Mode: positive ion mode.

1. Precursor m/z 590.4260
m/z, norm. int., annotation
85.1017, 22, C6H13+
87.0454, 14, C4H7O2+
89.0611, 100, 
121.0665, 19, C8H9O+
133.0876, 69, 
134.0905, 5, 
147.0824, 12, C10H11O+
165.0933, 20, 
177.1123, 22, 
209.1183, 7, C12H17O3+
247.2054, 23, C17H27O+
248.2103, 4, 
291.2314, 45, C19H31O2+
292.2389, 9, 
335.2620, 5, 
447.2675, 12, 
573.3992, 19, C31H57O9+
574.4104, 4, 
Call: [M+NH4]+ of C31H56O9; a weak lead is CCCCCCCCCc1ccc(OCCOCCOCCOCCOCCOCCOCCOCCO)cc1 or something close to it. Likely class: Phenol ethers. (p = 0.52). RT 6.7 min.
Structure candidates for C31H56O9 [M+NH4]+, most likely first: CCCCCCCCCc1ccc(OCCOCCOCCOCCOCCOCCOCCOCCO)cc1 (0.30); CCCCCCC(C)(C)c1ccc(OCCOCCOCCOCCOCCOCCOCCOCCO)cc1 (0.20); something else (0.50)

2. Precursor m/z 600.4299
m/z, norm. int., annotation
83.0868, 6, C6H11+
85.1025, 37, C6H13+
86.1053, 4, 
87.0451, 7, C4H7O2+
89.0602, 100, C4H9O2+
117.0555, 5, C5H9O3+
117.0925, 15, C6H13O2+
133.0858, 53, C6H13O3+
141.1651, 8, C10H21+
177.1146, 21, 
205.1099, 20, 
221.1422, 4, 
229.2189, 7, C14H29O2+
555.4151, 4, C28H59O10+
600.4287, 24, C29H62NO11+ (precursor)
Call: Tentative composition C29H62NO11+. This scan alone may not settle the call. (p = 0.66). RT 6.7 min.

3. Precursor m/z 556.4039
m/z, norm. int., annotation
85.1017, 41, C6H13+
89.0602, 100, C4H9O2+
90.0641, 5, 
117.0923, 9, C6H13O2+
133.0858, 51, C6H13O3+
141.1651, 5, C10H21+
177.1146, 20, 
205.1093, 5, C9H17O5+
229.2197, 14, 
371.2327, 12, 
511.3925, 12, 
556.4062, 19, C27H58NO10+ (precursor)
Call: Tentative composition C27H58NO10+. This scan alone may not settle the call. (p = 0.64). RT 6.7 min.
Structure candidates for C27H54O10 [M+NH4]+, most likely first: CCCCCCCCCCCOCCOCCOCCOCCOCCOCCOCCOCC(=O)O (0.24); something else (0.76)

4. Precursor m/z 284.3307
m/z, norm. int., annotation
81.0704, 6, 
83.0862, 5, C6H11+
85.1023, 3, C6H13+
95.0869, 4, 
97.0657, 2, 
97.1025, 5, C7H13+
99.0819, 3, 
102.1292, 3, C6H16N+
107.0866, 2, 
109.1014, 6, 
121.1027, 3, 
123.1181, 1, 
135.1176, 2, 
136.1216, 1, 
186.2215, 20, C12H28N+
187.2274, 3, 
248.2487, 2, 
284.3306, 100, C19H42N+ (precursor)
Call: Tentative composition C19H42N+. Likely class: Organonitrogen compounds. This scan alone may not settle the call. (p = 0.88). RT 6.7 min.

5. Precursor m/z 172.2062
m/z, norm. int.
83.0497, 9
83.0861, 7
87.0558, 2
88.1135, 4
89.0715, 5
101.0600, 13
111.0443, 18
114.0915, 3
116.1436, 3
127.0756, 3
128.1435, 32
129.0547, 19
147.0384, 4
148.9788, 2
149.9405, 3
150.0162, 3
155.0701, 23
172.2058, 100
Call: Tentative composition C11H26N+. This spectrum alone may not be enough to confirm it. RT 6.7 min.

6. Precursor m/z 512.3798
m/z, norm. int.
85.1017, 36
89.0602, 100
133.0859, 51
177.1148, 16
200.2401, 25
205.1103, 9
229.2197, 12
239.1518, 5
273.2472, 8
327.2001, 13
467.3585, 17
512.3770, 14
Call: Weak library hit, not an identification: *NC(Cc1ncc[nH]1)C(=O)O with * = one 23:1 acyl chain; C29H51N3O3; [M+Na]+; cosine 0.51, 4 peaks. Precursor loses CH3NO to 467.3585. Fragments with one fitting formula: 89.0602 C4H9O2+, 85.1017 C6H13+. Often a marker: 89.0602 (polyethylene glycol unit); isomers are possible. RT 6.7 min.

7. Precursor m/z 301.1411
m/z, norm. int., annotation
81.0710, 2, C6H9+
83.0865, 2, C6H11+
85.8749, 1, 
95.0868, 6, C7H11+
97.0661, 1, C6H9O+
97.1022, 2, C7H13+
109.1025, 1, C8H13+
147.1185, 1, C11H15+
155.0532, 1, 
183.0768, 1, 
253.0799, 2, 
256.2307, 1, 
297.0687, 2, 
301.1423, 100, C16H22NaO4+ (precursor)
Call: Tentative composition C16H22NaO4+. (p = 0.54). RT 6.7 min.

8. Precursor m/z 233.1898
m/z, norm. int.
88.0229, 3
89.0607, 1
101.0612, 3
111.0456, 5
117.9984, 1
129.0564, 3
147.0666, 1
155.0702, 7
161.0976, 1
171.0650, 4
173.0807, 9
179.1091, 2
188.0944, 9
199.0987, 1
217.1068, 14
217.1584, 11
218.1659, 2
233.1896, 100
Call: Tentative composition C16H25O+. This scan alone may not settle the call. RT 6.8 min.

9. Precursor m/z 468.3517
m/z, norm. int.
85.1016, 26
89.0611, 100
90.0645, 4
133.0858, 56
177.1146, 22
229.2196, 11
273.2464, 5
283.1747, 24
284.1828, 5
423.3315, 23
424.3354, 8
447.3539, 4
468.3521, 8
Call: Precursor loses CH3NO to 423.3315. Fragments with one fitting formula: 89.0611 C4H9O2+, 85.1016 C6H13+. Often a marker: 89.0611 (polyethylene glycol unit); isomers are possible. RT 6.8 min.

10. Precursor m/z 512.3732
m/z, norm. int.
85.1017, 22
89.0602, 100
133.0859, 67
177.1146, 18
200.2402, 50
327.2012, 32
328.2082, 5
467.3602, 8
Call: Fragments with one fitting formula: 89.0602 C4H9O2+, 85.1017 C6H13+. Often a marker: 89.0602 (polyethylene glycol unit); isomers are possible. RT 6.8 min.

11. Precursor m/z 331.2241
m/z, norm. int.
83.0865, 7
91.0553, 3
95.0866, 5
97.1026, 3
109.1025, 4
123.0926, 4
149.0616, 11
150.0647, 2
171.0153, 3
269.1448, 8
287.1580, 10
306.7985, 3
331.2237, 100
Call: Fragments with one fitting formula: 123.0926 C7H11N2+, 109.1025 C8H13+, 97.1026 C7H13+, 95.0866 C7H11+, 91.0553 C7H7+, 83.0865 C6H11+. Often a marker: 91.0553 (benzyl or tropylium); isomers are possible. RT 6.8 min.

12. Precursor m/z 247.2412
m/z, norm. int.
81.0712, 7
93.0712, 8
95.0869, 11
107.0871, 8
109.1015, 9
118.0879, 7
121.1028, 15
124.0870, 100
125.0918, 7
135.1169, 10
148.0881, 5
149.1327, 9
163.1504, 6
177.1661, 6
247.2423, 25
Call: Ion formula C18H31+; adduct and structure open. Much of the strong signal is not assigned to this ion. RT 6.8 min.

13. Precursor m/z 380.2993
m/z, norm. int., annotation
80.9491, 5, 
85.1017, 27, C6H13+
89.0602, 100, C4H9O2+
90.0644, 4, 
107.0717, 9, C4H11O3+
133.0860, 45, C6H13O3+
151.0984, 7, C6H15O4+
177.1121, 11, C8H17O4+
195.1226, 54, C8H19O5+
196.1261, 6, 
229.2194, 5, 
321.2095, 13, 
335.2788, 48, C18H39O5+
336.2829, 11, 
339.2203, 46, 
340.2230, 13, 
357.2304, 24, 
358.2340, 6, 
Call: C19H42NO6+; most likely C19H38O6 as [M+NH4]+. No structure assigned. Likely class: Carboxylic acids and derivatives. This scan alone may not settle the call. (p = 0.91). RT 6.9 min.
Structure candidates for C19H38O6 [M+NH4]+, most likely first: CCCCCCCCCCOCCOCCOCCOCCOC=O (in silico) (0.17); something else (0.83)

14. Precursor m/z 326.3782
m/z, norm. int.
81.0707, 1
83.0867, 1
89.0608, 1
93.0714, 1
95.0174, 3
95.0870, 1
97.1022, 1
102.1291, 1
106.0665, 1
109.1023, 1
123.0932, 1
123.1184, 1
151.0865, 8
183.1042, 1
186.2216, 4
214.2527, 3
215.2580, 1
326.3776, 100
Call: Ion formula C22H48N+; adduct and structure open. This scan alone may not settle the call. RT 6.9 min.

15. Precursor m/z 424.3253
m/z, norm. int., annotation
85.1018, 25, C6H13+
89.0602, 100, C4H9O2+
133.0859, 62, C6H13O3+
177.1121, 14, C8H17O4+
229.2198, 7, 
239.1485, 37, C10H23O6+
339.2194, 9, 
357.2305, 10, 
379.3051, 38, C20H43O6+
380.3075, 10, 
Call: Tentative composition C21H46NO7+. (p = 0.58). RT 6.9 min.
Structure candidates for C21H42O7 [M+NH4]+, most likely first: CCCCCCCCCCOCCOCCOCCOCCOCCOC=O (in silico) (0.13); something else (0.87)

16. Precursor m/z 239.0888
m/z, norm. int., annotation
81.0713, 5, C6H9+
83.0870, 4, C6H11+
84.9614, 1, 
89.0611, 4, C4H9O2+
91.0551, 1, C7H7+
95.0861, 7, C7H11+
97.1025, 3, C7H13+
105.0337, 17, C7H5O+
109.1027, 5, C8H13+
121.1024, 1, C9H13+
123.1182, 2, 
133.0872, 3, C6H13O3+
161.0980, 4, 
183.0826, 3, 
200.2389, 1, 
216.9531, 1, 
221.1925, 1, 
239.0887, 100, C10H16NaO5+ (precursor)
Call: [M+Na]+ of C10H16O5; best candidate, uncertain: Lactone G (AA-DEG), O=C1CCCCC(=O)OCCOCCO1. Another ion of the same compound would help confirm this. (p = 0.58). RT 6.9 min.

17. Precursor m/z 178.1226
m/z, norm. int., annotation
88.0221, 5, 
91.0547, 13, C7H7+
95.0871, 2, C7H11+
119.0493, 47, C8H7O+
120.0525, 4, 
121.0662, 2, C8H9O+
132.1035, 3, 
155.9767, 3, 
178.1224, 100, C11H16NO+ (precursor)
Call: Tentative composition C11H16NO+. This scan alone may not settle the call. (p = 0.84). RT 6.9 min.

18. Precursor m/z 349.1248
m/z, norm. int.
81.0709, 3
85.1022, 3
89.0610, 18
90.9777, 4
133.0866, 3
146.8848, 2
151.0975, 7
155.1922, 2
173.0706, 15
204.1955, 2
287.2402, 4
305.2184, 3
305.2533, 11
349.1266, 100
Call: Fragments with one fitting formula: 89.0610 C4H9O2+, 85.1022 C6H13+, 81.0709 C6H9+. Often a marker: 89.0610 (polyethylene glycol unit); isomers are possible. RT 6.9 min.

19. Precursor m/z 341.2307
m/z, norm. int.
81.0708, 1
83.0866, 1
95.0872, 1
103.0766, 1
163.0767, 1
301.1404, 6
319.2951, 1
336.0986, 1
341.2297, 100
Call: Ion formula C17H34NaO5+; adduct and structure open. Another ion of the same compound would help confirm this. RT 7.0 min.

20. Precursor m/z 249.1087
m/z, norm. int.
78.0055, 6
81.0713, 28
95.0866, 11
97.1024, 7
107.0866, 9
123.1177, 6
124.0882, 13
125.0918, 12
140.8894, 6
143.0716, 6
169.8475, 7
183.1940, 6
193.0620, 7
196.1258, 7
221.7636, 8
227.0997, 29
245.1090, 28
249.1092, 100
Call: Fragments with one fitting formula: 143.0716 C7H11O3+, 123.1177 C9H15+, 107.0866 C8H11+, 97.1024 C7H13+, 81.0713 C6H9+. RT 7.0 min.

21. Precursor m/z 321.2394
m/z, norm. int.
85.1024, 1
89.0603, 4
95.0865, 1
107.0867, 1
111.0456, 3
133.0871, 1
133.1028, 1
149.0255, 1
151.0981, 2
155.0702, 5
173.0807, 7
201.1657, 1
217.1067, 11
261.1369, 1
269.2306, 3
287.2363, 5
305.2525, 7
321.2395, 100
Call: Tentative composition C18H34NaO3+. This scan alone may not settle the call. RT 7.0 min.

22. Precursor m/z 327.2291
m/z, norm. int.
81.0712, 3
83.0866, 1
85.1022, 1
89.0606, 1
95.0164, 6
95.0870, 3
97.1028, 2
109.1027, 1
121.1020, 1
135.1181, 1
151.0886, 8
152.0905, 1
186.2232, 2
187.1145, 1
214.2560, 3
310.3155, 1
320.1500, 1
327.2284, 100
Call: Tentative composition C20H32NaO2+. This scan alone may not settle the call. RT 7.0 min.

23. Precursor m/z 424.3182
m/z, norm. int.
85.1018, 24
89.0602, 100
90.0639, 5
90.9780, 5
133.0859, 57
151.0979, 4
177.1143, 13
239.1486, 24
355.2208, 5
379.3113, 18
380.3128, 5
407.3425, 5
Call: Fragments with one fitting formula: 89.0602 C4H9O2+, 85.1018 C6H13+. Often a marker: 89.0602 (polyethylene glycol unit); isomers are possible. RT 7.0 min.

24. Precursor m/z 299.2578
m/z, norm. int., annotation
81.0704, 60, C6H9+
83.0860, 69, C6H11+
85.1016, 17, C6H13+
95.0859, 62, C7H11+
97.1015, 71, C7H13+
99.0808, 33, C6H11O+
109.1014, 45, C8H13+
111.1170, 38, C8H15+
121.1014, 23, C9H13+
123.1169, 25, C9H15+
127.1119, 26, C8H15O+
133.1027, 17, C10H13+
141.1292, 16, C9H17O+
186.2215, 100, 
187.2248, 23, 
245.2265, 26, C18H29+
263.2365, 28, C18H31O+
299.2580, 53, C18H35O3+ (precursor)
Call: C18H35O3+; most likely C18H34O3 as [M+H]+. No structure assigned. (p = 0.77). RT 7.0 min.
Structure candidates for C18H34O3 [M+H]+, most likely first: FA 18:1+1O, CCCCCCCCC1OC1CCCCCCCC(=O)O (0.10); something else (0.90)

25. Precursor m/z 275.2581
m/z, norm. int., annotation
83.0867, 6, C6H11+
85.1025, 37, C6H13+
88.0769, 5, 
89.0602, 100, 
107.0707, 58, C4H11O3+
110.9189, 4, 
210.2243, 8, 
213.0826, 4, 
232.9304, 6, 
235.1719, 9, 
257.2292, 5, 
Call: [M+H]+ of C16H34O3; probably 2-(2-dodecoxyethoxy)ethanol, CCCCCCCCCCCCOCCOCCO or a near isomer. Likely class: Organooxygen compounds. (p = 0.74). RT 7.1 min.
Structure candidates for C16H34O3 [M+H]+, most likely first: 2-(2-dodecoxyethoxy)ethanol, CCCCCCCCCCCCOCCOCCO (0.74); something else (0.26)

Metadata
Sample origin: Homo sapiens
Instrument: Q Exactive
Study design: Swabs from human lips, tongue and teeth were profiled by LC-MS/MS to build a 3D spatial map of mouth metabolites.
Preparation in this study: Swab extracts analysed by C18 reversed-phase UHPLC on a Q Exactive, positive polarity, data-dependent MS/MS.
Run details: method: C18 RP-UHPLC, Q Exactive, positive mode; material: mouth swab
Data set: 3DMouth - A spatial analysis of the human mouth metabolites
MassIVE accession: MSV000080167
